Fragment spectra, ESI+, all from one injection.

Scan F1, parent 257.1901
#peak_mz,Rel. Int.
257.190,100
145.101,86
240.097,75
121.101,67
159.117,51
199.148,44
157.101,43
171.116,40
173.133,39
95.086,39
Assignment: No formula scored well. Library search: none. tR 4.8 min.

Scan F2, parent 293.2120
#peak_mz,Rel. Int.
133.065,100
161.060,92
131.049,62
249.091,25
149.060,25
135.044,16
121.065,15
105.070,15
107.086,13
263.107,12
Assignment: No formula scored well. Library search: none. tR 4.6 min.

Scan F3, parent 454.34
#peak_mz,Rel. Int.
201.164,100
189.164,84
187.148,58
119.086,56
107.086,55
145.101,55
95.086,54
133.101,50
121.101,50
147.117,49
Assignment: Tentative composition C30H45O3+. The selected precursor is its M+1 isotope peak. tR 4.7 min.

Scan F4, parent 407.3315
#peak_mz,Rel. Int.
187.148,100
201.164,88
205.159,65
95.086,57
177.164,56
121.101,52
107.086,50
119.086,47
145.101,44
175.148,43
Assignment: No formula scored well. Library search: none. tR 4.7 min.

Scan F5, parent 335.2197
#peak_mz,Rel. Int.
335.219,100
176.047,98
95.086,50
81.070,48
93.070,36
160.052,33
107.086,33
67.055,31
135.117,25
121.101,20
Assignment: Fragments with one fitting formula: 93.070 C7H9+, 81.070 C6H9+, 67.055 C5H7+. No formula scored well. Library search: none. tR 5.0 min.

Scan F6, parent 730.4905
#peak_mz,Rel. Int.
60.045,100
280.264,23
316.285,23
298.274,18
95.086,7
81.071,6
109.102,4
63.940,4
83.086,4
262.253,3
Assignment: Fragments with one fitting formula: 95.086 C7H11+, 81.071 C6H9+, 60.045 C2H6NO+. No formula scored well. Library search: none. tR 4.8 min.

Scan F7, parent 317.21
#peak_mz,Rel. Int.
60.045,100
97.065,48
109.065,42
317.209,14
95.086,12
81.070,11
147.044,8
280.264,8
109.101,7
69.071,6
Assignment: Fragments with one fitting formula: 81.070 C6H9+, 69.071 C5H9+, 60.045 C2H6NO+. No formula scored well. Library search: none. tR 4.8 min.

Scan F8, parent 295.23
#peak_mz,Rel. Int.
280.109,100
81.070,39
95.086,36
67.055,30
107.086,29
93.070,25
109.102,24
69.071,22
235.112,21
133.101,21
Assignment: Fragments with one fitting formula: 93.070 C7H9+, 81.070 C6H9+, 69.071 C5H9+, 67.055 C5H7+. No formula scored well. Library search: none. tR 4.8 min.

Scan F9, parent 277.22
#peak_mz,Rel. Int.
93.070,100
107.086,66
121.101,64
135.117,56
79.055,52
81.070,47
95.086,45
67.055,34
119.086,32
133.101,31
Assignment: Fragments with one fitting formula: 67.055 C5H7+. No formula scored well. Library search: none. tR 4.6 min.

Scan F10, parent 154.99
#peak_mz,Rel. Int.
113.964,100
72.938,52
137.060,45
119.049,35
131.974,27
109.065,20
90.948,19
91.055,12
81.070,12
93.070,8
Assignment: Reads as inorganic or metal-containing ion. tR 4.6 min.

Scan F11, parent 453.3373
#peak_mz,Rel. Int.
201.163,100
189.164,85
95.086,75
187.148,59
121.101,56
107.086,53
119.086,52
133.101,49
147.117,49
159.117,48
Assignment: No formula scored well. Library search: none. tR 4.7 min.

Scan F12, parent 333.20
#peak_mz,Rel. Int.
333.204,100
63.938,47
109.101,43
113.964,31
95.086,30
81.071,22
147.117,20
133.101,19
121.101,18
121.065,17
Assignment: Fragments with one fitting formula: 95.086 C7H11+, 81.071 C6H9+. No formula scored well. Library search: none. tR 4.6 min.

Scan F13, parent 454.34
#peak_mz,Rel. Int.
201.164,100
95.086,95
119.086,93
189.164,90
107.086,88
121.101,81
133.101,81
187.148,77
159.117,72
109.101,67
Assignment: Ion formula C30H45O3+; adduct and structure open. Likely class: Prenol lipids. The selected precursor is its M+1 isotope peak. tR 4.6 min.

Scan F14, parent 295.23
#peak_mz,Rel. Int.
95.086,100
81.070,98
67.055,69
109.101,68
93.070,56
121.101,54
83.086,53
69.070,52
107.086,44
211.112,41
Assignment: Fragments with one fitting formula: 93.070 C7H9+, 83.086 C6H11+, 81.070 C6H9+, 69.070 C5H9+, 67.055 C5H7+. No formula scored well. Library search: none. tR 4.7 min.

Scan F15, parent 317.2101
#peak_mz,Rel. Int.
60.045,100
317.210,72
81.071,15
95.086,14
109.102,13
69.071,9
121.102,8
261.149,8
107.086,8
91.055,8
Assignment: Fragments with one fitting formula: 109.102 C8H13+, 95.086 C7H11+, 91.055 C7H7+, 81.071 C6H9+, 69.071 C5H9+, 60.045 C2H6NO+. No formula scored well. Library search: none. tR 5.0 min.

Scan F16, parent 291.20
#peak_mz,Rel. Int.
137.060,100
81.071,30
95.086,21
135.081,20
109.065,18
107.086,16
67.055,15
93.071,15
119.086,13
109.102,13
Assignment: Fragments with one fitting formula: 81.071 C6H9+, 67.055 C5H7+. No formula scored well. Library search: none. tR 4.6 min.

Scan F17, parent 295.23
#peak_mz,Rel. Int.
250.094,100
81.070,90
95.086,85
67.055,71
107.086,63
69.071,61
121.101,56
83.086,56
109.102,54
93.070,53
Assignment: Fragments with one fitting formula: 83.086 C6H11+, 81.070 C6H9+, 69.071 C5H9+, 67.055 C5H7+. No formula scored well. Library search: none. tR 4.6 min.

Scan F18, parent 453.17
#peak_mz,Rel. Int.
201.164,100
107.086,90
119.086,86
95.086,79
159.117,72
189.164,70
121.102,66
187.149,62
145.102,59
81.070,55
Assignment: Fragments with one fitting formula: 107.086 C8H11+, 95.086 C7H11+, 81.070 C6H9+. No formula scored well. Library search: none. tR 4.8 min.

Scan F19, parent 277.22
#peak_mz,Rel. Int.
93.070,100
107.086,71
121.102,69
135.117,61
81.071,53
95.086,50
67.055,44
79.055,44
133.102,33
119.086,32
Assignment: Fragments with one fitting formula: 67.055 C5H7+. No formula scored well. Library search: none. tR 4.6 min.

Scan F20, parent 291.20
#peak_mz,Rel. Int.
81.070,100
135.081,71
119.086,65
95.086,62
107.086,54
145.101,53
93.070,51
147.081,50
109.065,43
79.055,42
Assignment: Fragments with one fitting formula: 81.070 C6H9+, 79.055 C6H7+. No formula scored well. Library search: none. tR 4.7 min.

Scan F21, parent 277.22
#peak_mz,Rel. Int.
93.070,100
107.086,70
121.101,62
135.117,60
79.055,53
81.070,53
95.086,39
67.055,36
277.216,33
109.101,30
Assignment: Fragments with one fitting formula: 67.055 C5H7+. No formula scored well. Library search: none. tR 4.7 min.

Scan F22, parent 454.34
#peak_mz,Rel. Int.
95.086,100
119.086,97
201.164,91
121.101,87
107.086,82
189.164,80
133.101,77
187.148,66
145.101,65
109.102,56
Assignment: Tentative composition C30H45O3+. The selected precursor is its M+1 isotope peak. tR 4.6 min.

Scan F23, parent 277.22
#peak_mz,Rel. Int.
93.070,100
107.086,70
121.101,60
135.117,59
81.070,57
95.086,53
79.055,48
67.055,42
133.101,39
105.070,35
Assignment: Fragments with one fitting formula: 67.055 C5H7+. No formula scored well. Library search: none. tR 4.8 min.

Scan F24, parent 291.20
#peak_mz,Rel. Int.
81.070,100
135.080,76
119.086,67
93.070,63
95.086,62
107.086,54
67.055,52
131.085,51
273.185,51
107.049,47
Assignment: Fragments with one fitting formula: 81.070 C6H9+, 67.055 C5H7+. No formula scored well. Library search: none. tR 4.8 min.

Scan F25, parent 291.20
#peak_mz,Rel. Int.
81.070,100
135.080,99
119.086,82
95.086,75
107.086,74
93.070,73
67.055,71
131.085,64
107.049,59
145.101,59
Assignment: Fragments with one fitting formula: 81.070 C6H9+, 67.055 C5H7+. No formula scored well. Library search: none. tR 4.9 min.

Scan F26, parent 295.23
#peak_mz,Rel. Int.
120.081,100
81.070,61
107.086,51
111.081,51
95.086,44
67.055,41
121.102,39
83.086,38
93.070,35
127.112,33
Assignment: Fragments with one fitting formula: 107.086 C8H11+, 95.086 C7H11+, 93.070 C7H9+, 83.086 C6H11+, 81.070 C6H9+, 67.055 C5H7+. No formula scored well. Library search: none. tR 5.0 min.

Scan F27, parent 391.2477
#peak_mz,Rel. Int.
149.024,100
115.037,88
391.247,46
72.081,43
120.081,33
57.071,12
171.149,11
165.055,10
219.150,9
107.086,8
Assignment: Fragments with one fitting formula: 72.081 C4H10N+, 57.071 C4H9+. No formula scored well. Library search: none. tR 5.0 min.

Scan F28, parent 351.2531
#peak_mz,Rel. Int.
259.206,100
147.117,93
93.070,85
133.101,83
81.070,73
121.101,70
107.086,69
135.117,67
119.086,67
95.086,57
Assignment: Fragments with one fitting formula: 81.070 C6H9+. No formula scored well. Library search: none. tR 4.9 min.

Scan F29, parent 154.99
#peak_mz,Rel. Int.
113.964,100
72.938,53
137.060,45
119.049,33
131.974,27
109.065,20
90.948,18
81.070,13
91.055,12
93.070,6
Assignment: Reads as inorganic or metal-containing ion. tR 4.8 min.

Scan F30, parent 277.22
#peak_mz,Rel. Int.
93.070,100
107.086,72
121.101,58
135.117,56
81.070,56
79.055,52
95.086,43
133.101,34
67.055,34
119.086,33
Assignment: Fragments with one fitting formula: 67.055 C5H7+. No formula scored well. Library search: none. tR 4.9 min.

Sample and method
Organism: Euphorbiaceae
Acquired on: Q-Exactive Plus
Preparation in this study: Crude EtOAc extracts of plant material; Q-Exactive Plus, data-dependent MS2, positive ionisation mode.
Method: Q-Exactive Plus, ddMS2, positive mode
Setting: New Caledonia
Material: plant crude extract
Extract: ethyl acetate
Data set: New Caledonian Euphorbiaceae part1
MassIVE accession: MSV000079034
